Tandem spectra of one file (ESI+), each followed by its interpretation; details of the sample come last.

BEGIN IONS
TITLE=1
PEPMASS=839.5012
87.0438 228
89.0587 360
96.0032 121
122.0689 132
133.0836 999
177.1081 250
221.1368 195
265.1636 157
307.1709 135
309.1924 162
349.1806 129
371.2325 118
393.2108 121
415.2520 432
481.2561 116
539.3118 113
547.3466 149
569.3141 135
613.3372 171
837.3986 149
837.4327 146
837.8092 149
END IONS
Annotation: Fragments with one fitting formula: 89.0587 C4H9O2+, 87.0438 C4H7O2+. No confident formula. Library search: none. It comes off at 235 s.

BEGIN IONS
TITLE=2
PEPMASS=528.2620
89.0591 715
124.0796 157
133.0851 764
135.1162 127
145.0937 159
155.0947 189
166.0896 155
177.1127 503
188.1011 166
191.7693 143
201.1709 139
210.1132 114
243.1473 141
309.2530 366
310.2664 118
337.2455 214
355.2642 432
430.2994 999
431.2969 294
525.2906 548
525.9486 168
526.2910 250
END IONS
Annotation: Tentative composition C26H42NO8S+. Likely class: Steroids and steroid derivatives. It comes off at 236 s.
Assigned peaks: 210.1132 C11H16NO3+ | 166.0896 C6H16NO2S+ | 135.1162 C10H15+ | 133.0851 C6H13O3+ | 89.0591 C4H9O2+

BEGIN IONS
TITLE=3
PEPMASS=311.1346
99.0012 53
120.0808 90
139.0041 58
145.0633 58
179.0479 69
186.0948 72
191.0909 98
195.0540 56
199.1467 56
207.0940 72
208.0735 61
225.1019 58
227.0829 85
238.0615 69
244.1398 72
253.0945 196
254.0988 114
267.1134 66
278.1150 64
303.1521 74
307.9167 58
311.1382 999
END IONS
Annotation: Tentative composition C16H20N2NaO3+. This ion alone may not settle the call. It comes off at 237 s.

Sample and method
Species: Homo sapiens
Acquired on: maXis
Study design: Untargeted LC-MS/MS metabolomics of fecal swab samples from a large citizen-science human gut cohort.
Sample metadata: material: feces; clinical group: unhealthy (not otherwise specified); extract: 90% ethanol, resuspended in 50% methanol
Data set: AmericanGut3K dataset
